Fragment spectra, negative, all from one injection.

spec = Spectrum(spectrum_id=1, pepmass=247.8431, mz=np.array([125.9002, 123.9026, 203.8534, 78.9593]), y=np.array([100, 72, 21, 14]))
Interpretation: Likely inorganic or metal-containing ion. (p = 0.80). RT = 9.9 min Collision energy 77.

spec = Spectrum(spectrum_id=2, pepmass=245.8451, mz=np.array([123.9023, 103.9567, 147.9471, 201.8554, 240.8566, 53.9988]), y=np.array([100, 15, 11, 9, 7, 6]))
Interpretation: Likely inorganic or metal-containing ion. This scan alone may not settle the call. (p = 0.78). RT = 9.9 min Collision energy 77.

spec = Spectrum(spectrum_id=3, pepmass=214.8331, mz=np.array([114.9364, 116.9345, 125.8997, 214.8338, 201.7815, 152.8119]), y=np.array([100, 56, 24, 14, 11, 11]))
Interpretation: Likely inorganic or metal-containing ion. (p = 0.80). RT = 9.9 min Collision energy 77.

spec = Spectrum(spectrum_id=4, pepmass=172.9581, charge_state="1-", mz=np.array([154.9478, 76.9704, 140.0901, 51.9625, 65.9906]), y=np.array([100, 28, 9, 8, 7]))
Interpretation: Likely inorganic or metal-containing ion. (p = 0.65). RT = 9.9 min Collision energy 77.

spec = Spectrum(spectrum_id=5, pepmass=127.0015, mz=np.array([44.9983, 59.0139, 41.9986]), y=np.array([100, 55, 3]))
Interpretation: Probably not a sample metabolite as such: salt cluster ion, C3H4O4Na-. (p = 0.97). RT = 9.9 min Collision energy 77.

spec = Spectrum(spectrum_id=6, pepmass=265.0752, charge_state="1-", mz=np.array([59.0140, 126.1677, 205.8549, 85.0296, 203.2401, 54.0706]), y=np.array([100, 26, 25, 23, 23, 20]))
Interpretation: Tentative composition C10H17O6S-. This scan alone may not settle the call. (p = 0.87). RT = 9.9 min Collision energy 77.
Peaks: 59.0140: C2H3O2-; 85.0296: C4H5O2-

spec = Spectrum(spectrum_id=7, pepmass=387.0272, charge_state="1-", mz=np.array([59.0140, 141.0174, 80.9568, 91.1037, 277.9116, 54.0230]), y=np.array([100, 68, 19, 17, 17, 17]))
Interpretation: Probably not a sample metabolite as such: salt cluster ion, C10H15O10Na4-. This scan alone may not settle the call. (p = 0.82). RT = 9.9 min Collision energy 77.

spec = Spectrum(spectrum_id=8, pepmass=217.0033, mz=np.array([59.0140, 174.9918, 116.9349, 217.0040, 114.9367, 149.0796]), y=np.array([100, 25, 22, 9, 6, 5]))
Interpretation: Mass differences fit C2H2O to 174.9918. Candidate ion formulas, none certain: C4H11O6P2-, score 0.11. RT = 9.9 min Collision energy 77.

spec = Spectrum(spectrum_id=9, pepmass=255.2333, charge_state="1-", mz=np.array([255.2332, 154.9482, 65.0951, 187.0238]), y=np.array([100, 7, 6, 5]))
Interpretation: Composition C16H31O2-; not identified further. RT = 9.9 min Collision energy 77.

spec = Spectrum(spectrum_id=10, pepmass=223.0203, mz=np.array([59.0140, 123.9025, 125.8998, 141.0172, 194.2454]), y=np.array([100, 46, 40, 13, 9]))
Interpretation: Probably not a sample metabolite as such: salt cluster ion, C6H9O6Na2-. (p = 0.97). RT = 9.9 min Collision energy 77.

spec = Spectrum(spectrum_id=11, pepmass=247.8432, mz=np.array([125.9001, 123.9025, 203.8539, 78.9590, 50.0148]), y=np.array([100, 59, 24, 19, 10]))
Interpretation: Likely inorganic or metal-containing ion. (p = 0.80). RT = 9.9 min Collision energy 77.

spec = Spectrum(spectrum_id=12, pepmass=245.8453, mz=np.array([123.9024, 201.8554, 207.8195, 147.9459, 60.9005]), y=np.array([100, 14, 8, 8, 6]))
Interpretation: Likely inorganic or metal-containing ion. (p = 0.80). RT = 9.9 min Collision energy 77.

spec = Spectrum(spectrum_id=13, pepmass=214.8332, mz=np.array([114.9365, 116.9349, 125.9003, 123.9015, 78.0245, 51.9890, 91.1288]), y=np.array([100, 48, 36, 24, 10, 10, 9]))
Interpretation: Likely inorganic or metal-containing ion. (p = 0.80). RT = 9.9 min Collision energy 77.

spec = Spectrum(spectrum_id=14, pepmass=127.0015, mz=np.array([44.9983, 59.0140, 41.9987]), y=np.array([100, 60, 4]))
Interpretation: Probably not a sample metabolite as such: salt cluster ion, C3H4O4Na-. (p = 0.97). RT = 9.9 min Collision energy 77.

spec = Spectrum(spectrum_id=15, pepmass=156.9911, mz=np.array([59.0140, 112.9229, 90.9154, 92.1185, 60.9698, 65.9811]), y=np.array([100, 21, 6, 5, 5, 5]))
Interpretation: Mass differences fit H3PO4 to 59.0140. RT = 9.9 min Collision energy 77.

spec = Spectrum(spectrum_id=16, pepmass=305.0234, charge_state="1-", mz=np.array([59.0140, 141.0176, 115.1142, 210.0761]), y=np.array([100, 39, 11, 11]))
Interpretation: Probably not a sample metabolite as such: salt cluster ion, C8H12O8Na3-. This scan alone may not settle the call. (p = 0.95). RT = 9.9 min Collision energy 77.

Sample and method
MS platform: Thermo Orbitrap Exploris 240
Run type: pooled QC
This injection: material: Bacterial cells
Project: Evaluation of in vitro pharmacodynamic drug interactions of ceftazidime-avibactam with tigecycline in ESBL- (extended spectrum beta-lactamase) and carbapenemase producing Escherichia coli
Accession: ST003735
